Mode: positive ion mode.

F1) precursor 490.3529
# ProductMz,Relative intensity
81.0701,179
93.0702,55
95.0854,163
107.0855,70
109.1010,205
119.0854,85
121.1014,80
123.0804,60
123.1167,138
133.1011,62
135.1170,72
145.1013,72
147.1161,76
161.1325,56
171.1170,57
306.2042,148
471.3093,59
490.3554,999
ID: Best ion formula, uncertain: C29H48NO5+. Confidence 0.70. Observed at 295 s.
Peak assignments: 81.0701 C6H9+; 93.0702 C7H9+; 95.0854 C7H11+; 107.0855 C8H11+; 109.1010 C8H13+; 119.0854 C9H11+; 121.1014 C9H13+; 123.0804 C8H11O+; 123.1167 C9H15+; 133.1011 C10H13+; 135.1170 C10H15+; 145.1013 C11H13+; 147.1161 C11H15+; 161.1325 C12H17+; 171.1170 C13H15+; 490.3554 precursor

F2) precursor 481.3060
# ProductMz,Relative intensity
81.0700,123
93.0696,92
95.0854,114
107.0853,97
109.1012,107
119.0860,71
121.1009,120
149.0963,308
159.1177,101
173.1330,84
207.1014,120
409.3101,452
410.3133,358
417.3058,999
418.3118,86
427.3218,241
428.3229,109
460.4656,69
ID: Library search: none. No confident formula. Fragments with one fitting formula: 173.1330 C13H17+, 149.0963 C10H13O+, 121.1009 C9H13+, 119.0860 C9H11+, 109.1012 C8H13+, 107.0853 C8H11+, 95.0854 C7H11+, 93.0696 C7H9+, 81.0700 C6H9+. Observed at 363 s.

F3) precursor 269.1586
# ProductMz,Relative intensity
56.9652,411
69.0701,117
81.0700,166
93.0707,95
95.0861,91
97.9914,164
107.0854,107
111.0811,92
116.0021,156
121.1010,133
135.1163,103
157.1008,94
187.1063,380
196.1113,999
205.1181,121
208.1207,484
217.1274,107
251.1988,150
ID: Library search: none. No confident formula. Fragments with one fitting formula: 121.1010 C9H13+, 111.0811 C7H11O+, 107.0854 C8H11+, 95.0861 C7H11+, 81.0700 C6H9+, 69.0701 C5H9+. Observed at 298 s.

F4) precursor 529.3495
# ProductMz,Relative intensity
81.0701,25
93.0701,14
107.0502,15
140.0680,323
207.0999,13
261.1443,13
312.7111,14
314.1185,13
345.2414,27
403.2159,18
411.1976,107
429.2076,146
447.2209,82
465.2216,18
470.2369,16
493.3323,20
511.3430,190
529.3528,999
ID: Best ion formula, uncertain: C30H50NaO6+. Another ion of the same compound would help confirm this. Observed at 313 s.

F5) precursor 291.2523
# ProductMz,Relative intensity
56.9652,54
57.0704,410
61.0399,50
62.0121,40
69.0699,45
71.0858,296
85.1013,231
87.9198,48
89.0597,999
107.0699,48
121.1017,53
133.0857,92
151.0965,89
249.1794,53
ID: Tentatively 2-[2-(2-decoxyethoxy)ethoxy]ethanol, CCCCCCCCCCOCCOCCOCCO or a related isomer (C16H34O4, [M+H]+). Confidence 0.53. Observed at 372 s.
Chance of each structure for C16H34O4 [M+H]+: 2-[2-(2-decoxyethoxy)ethoxy]ethanol, CCCCCCCCCCOCCOCCOCCO: 0.53; 2-[2-(2-decan-2-yloxyethoxy)ethoxy]ethanol, CCCCCCCCC(C)OCCOCCOCCO: 0.04; none of these: 0.43
Peak assignments: 57.0704 C4H9+; 69.0699 C5H9+; 71.0858 C5H11+; 85.1013 C6H13+; 107.0699 C4H11O3+; 121.1017 C9H13+; 151.0965 C6H15O4+

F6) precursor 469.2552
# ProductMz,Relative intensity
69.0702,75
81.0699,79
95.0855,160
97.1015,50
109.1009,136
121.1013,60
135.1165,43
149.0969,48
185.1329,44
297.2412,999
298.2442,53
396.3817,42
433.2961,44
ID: Tentatively the lipid LPG 15:1 (C21H41O9P, [M+H]+). Confidence 0.53. Observed at 351 s.
Peak assignments: 69.0702 C5H9+; 81.0699 C6H9+; 95.0855 C7H11+; 97.1015 C7H13+; 109.1009 C8H13+; 121.1013 C9H13+; 135.1165 C10H15+; 149.0969 C10H13O+; 185.1329 C14H17+; 297.2412 C18H33O3+

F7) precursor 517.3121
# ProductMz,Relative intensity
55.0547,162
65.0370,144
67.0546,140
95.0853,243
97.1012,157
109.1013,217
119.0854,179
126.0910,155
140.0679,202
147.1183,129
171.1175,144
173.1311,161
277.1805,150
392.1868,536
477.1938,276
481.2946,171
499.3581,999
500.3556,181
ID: Best ion formula, uncertain: C28H46NaO7+. Another ion of the same compound would help confirm this. Observed at 290 s.

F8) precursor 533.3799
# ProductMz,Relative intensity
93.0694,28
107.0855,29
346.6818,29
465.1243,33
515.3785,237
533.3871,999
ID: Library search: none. No confident formula. Fragments with one fitting formula: 107.0855 C8H11+, 93.0694 C7H9+. Observed at 326 s.

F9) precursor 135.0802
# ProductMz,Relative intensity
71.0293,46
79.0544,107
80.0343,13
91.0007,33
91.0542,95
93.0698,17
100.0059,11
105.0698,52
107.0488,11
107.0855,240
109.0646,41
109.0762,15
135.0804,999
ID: Ion C9H11O+, likely [M+H]+ of C9H10O; structure open. Likely class: Benzene and substituted derivatives. Confidence 0.85. Observed at 328 s.
Chance of each structure for C9H10O [M+H]+: 3,4-Dimethylbenzaldehyde, Cc1ccc(C=O)cc1C: 0.15; 2,4-Dimethylbenzaldehyde, Cc1ccc(C=O)c(C)c1: 0.07; 3,5-Dimethylbenzaldehyde, Cc1cc(C)cc(C=O)c1: 0.04; none of these: 0.74
Peak assignments: 79.0544 C6H7+ (C3H4O lost); 91.0542 C7H7+ (C2H4O lost); 93.0698 C7H9+ (C2H2O lost); 105.0698 C8H9+ (CH2O lost); 107.0488 C7H7O+ (C2H4 lost); 107.0855 C8H11+ (CO lost); 109.0646 C7H9O+ (C2H2 lost); 135.0804 precursor

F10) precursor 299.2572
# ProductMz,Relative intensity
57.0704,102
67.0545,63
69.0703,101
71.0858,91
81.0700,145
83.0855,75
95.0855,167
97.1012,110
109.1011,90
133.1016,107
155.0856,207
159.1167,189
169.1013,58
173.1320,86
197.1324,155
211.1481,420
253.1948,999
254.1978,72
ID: Best ion formula, uncertain: C18H35O3+. Much of the strong signal is not assigned to this ion. Observed at 347 s.

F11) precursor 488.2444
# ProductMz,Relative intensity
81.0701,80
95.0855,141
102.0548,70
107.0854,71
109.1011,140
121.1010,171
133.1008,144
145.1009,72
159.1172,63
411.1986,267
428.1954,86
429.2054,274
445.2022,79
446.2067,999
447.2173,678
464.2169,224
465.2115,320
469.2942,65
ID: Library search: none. No confident formula. Fragments with one fitting formula: 159.1172 C12H15+, 145.1009 C11H13+, 133.1008 C10H13+, 121.1010 C9H13+, 109.1011 C8H13+, 107.0854 C8H11+, 102.0548 C4H8NO2+, 95.0855 C7H11+, 81.0701 C6H9+. Observed at 317 s.

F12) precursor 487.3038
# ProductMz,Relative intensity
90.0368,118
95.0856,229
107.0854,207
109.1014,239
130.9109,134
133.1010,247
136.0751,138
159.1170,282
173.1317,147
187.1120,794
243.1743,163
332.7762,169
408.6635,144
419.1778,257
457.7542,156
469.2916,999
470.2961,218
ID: Best ion formula, uncertain: C29H43O6+. A better scan would help confirm this. Observed at 365 s.

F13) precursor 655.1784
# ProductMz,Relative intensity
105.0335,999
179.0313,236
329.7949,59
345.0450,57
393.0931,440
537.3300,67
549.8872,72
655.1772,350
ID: Ion C34H32NaO12+, likely [M+Na]+ of C34H32O12; structure open. Confidence 0.78. Observed at 327 s.
Peak assignments: 105.0335 C7H5O+; 179.0313 C7H8NaO4+; 345.0450 C13H13O11+; 393.0931 C20H18NaO7+; 655.1772 precursor

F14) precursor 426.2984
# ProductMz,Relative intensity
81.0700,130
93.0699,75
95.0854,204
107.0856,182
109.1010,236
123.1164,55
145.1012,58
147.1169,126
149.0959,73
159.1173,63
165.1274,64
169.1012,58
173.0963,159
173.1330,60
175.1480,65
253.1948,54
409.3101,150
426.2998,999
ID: Best ion formula, uncertain: C27H40NO3+. Confidence 0.81. Observed at 306 s.
Peak assignments: 81.0700 C6H9+; 93.0699 C7H9+; 95.0854 C7H11+; 107.0856 C8H11+; 109.1010 C8H13+; 123.1164 C9H15+; 145.1012 C11H13+; 147.1169 C11H15+; 149.0959 C10H13O+; 159.1173 C12H15+; 165.1274 C11H17O+; 169.1012 C13H13+; 173.0963 C12H13O+; 173.1330 C13H17+; 175.1480 C13H19+; 253.1948 C19H25+; 426.2998 precursor

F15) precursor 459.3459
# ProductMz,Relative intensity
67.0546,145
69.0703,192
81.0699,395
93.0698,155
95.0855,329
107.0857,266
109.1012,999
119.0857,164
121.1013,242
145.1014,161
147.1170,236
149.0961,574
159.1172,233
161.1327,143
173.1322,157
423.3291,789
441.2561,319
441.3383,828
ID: Best ion formula, uncertain: C29H47O4+. Confidence 0.52. Observed at 322 s.
Peak assignments: 67.0546 C5H7+; 69.0703 C5H9+; 81.0699 C6H9+; 93.0698 C7H9+; 95.0855 C7H11+; 107.0857 C8H11+; 109.1012 C8H13+; 119.0857 C9H11+; 121.1013 C9H13+; 145.1014 C11H13+; 147.1170 C11H15+; 149.0961 C10H13O+; 159.1172 C12H15+; 161.1327 C12H17+; 173.1322 C13H17+; 441.3383 C29H45O3+ (H2O lost)

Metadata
Source: Rattus norvegicus
Instrument: maXis
Preparation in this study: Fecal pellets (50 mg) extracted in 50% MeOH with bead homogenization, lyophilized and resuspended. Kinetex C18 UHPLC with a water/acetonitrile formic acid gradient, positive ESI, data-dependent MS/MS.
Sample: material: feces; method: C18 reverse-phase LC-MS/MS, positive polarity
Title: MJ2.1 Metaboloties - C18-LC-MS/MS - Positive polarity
